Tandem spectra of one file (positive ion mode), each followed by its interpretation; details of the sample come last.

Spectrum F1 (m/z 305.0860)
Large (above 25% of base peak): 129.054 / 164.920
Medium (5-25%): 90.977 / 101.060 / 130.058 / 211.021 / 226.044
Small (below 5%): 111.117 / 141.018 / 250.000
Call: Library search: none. Formula candidates: C12H17O9+ 0.35. Mass differences fit C6H8O6 to 129.054. Small ions: 129.054 C6H9O3+, 101.060 C5H9O2+. Retention 0.6 min.

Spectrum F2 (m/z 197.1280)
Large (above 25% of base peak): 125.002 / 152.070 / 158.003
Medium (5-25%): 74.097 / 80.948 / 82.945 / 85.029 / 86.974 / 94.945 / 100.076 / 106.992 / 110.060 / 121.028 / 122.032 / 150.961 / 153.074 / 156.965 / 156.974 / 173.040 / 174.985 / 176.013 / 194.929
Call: The ion is C10H17N2O2+. Some main peaks are unassigned, so the spectrum may be mixed. Retention 0.7 min.

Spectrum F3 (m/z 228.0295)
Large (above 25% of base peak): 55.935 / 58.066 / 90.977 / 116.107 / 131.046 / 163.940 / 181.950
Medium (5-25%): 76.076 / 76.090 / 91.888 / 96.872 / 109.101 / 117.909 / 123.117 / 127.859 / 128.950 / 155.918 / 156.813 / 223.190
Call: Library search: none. Formula: undetermined. Retention 2.2 min.

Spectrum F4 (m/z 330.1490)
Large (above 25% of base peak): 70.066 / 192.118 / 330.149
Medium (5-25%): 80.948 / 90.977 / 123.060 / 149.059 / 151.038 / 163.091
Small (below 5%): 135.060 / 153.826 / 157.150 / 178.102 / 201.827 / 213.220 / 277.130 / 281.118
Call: [M+H]+ of C19H20FNO3, probably Paroxetine, Fc1ccc(C2CCNCC2COc2ccc3c(c2)OCO3)cc1. (p = 0.84). Retention 3.7 min.
Chance of each structure for C19H20FNO3 [M+H]+: Paroxetine, Fc1ccc(C2CCNCC2COc2ccc3c(c2)OCO3)cc1 (0.84); CN1CCC(c2ccc(F)cc2)C(Oc2ccc3c(c2)COO3)C1 (0.05); other (0.11)
Peak formulas, by exact mass: 330.149 C19H21FNO3+ (precursor); 192.118 C12H15FN+ (*CC1CNCCC1c1ccc(F)cc1); 178.102 C11H13FN+ (*C1CNCCC1c1ccc(F)cc1); 163.091 C11H12F+; 151.038 C8H7O3+ (*COc1ccc2c(c1)OCO2); 149.059 C9H9O2+; 135.060 C9H8F+; 123.060 C8H8F+; 70.066 C4H8N+

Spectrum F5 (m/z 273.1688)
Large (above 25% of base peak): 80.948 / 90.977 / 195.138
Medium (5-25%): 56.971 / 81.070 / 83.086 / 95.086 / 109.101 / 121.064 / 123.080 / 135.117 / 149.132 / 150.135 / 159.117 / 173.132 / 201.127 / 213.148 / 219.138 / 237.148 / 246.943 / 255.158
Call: Ion C14H25O5+, likely [M+H]+ of C14H24O5; structure open. Retention 3.7 min.

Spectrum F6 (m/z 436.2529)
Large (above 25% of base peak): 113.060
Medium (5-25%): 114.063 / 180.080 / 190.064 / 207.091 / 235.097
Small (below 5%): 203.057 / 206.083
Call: Tentatively C=C(C)C(=O)OCCOCCOCCOCCOCCOCCOC(=O)C(=C)C (C20H34O9, [M+NH4]+). A better scan would help confirm this. (p = 0.51). Retention 4.3 min.
Chance of each structure for C20H34O9 [M+NH4]+: C=C(C)C(=O)OCCOCCOCCOCCOCCOCCOC(=O)C(=C)C (0.51); other (0.49)
Peak formulas, by exact mass: 235.097 C13H15O4+; 190.064 C14H8N+; 180.080 C13H10N+; 113.060 C6H9O2+

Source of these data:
Species: Homo sapiens
MS platform: Q Exactive
Material: blood plasma
Dataset: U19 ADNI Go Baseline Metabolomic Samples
Tags: plasma
Repository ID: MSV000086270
